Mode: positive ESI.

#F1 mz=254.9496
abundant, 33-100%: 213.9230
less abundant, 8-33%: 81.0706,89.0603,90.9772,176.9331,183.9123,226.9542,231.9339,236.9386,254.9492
Reads as inorganic or metal-containing ion. Estimated probability 0.80. It comes off at 8.9 min.

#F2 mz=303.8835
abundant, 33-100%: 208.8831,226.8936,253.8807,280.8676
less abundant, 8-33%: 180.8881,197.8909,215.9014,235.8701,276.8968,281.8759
Reads as inorganic or metal-containing ion. Estimated probability 0.80. It comes off at 9.9 min.

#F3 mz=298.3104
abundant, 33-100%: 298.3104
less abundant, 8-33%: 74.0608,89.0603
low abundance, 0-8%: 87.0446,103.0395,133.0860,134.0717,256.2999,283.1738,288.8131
Ion formula probably C19H40NO+. It comes off at 7.6 min.

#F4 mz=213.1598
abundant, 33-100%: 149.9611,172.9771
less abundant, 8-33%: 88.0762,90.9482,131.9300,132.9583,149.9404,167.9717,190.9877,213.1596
Ion formula probably C11H21N2O2+. Some main peaks are unassigned, so the spectrum may be mixed. It comes off at 9.1 min.

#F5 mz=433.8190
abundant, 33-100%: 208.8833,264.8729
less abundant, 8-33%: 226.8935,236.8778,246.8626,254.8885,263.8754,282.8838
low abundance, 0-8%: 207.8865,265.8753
Reads as inorganic or metal-containing ion. Estimated probability 0.80. It comes off at 8.3 min.

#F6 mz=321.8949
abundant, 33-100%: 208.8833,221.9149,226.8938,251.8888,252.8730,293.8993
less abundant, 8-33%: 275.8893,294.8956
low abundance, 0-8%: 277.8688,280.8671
Reads as inorganic or metal-containing ion. Estimated probability 0.80. It comes off at 8.8 min.

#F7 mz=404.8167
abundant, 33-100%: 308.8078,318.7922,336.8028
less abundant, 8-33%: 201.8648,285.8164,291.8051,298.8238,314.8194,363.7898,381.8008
Reads as inorganic or metal-containing ion. Estimated probability 0.80. It comes off at 8.4 min.

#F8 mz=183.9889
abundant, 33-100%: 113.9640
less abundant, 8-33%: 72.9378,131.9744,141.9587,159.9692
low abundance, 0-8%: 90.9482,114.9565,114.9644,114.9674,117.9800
Reads as inorganic or metal-containing ion. Estimated probability 0.80. It comes off at 8.6 min.

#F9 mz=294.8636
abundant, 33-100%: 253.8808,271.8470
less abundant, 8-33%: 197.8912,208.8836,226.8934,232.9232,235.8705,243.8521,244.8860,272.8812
Reads as inorganic or metal-containing ion. Estimated probability 0.80. It comes off at 8.7 min.

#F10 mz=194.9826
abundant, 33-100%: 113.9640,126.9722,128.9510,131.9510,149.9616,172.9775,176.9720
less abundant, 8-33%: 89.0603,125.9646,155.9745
Reads as inorganic or metal-containing ion. Estimated probability 0.80. It comes off at 9.8 min.

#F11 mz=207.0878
abundant, 33-100%: 73.0655,112.0873,124.0872 [C6H10N3+ (loss of C3HNO2)],137.0823 [C6H9N4+ (loss of C3H2O2)],149.0709 [C8H9N2O+ (loss of CH2N2O)],161.0825 [C8H9N4+ (loss of CH2O2)],163.0978 [C8H11N4+ (loss of CO2)],165.0773 [C7H9N4O+ (loss of C2H2O)],165.1137,166.0977
Ion formula probably C9H11N4O2+. Estimated probability 0.59. It comes off at 8.2 min.

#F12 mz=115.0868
abundant, 33-100%: 56.0503 [C3H6N+ (loss of C2H5NO)],70.0659 [C4H8N+ (loss of CH3NO)],72.0815 [C4H10N+ (loss of HNCO)],73.0768 [C3H9N2+ (loss of C2H2O)],97.0766 [C5H9N2+ (loss of H2O)],98.0970
less abundant, 8-33%: 58.0660 [C3H8N+ (loss of C2H3NO)],59.0374,74.0607 [C3H8NO+ (loss of C2H3N)],115.0869 [C5H11N2O+ (precursor)]
C5H11N2O+; most likely C5H10N2O as [M+H]+. No structure assigned. Estimated probability 0.89. It comes off at 7.5 min.

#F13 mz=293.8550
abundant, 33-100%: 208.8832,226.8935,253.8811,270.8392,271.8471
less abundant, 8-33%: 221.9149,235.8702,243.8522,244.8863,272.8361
Reads as inorganic or metal-containing ion. Estimated probability 0.80. It comes off at 8.9 min.

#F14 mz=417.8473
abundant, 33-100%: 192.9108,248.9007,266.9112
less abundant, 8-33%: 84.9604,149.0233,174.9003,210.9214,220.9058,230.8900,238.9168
Reads as inorganic or metal-containing ion. Estimated probability 0.80. It comes off at 8.4 min.

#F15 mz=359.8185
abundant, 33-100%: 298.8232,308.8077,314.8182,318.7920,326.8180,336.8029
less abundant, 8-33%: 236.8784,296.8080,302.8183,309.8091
Reads as inorganic or metal-containing ion. Estimated probability 0.80. It comes off at 8.4 min.

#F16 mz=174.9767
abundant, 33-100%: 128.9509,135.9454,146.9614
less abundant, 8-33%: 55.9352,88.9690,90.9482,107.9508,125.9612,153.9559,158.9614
Reads as inorganic or metal-containing ion. Estimated probability 0.80. It comes off at 9.1 min.

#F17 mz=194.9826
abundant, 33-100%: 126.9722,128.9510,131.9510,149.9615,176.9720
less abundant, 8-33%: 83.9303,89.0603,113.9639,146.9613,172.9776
Reads as inorganic or metal-containing ion. Estimated probability 0.80. It comes off at 9.5 min.

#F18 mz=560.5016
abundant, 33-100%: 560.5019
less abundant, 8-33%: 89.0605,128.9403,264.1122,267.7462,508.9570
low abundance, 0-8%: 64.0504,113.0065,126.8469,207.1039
The ion is C34H67NNaO3+. Another ion of the same compound would help confirm this. It comes off at 8.2 min.

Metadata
MS platform: Q Exactive
Study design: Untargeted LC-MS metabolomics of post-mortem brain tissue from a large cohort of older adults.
Run details: run type: blank
Study: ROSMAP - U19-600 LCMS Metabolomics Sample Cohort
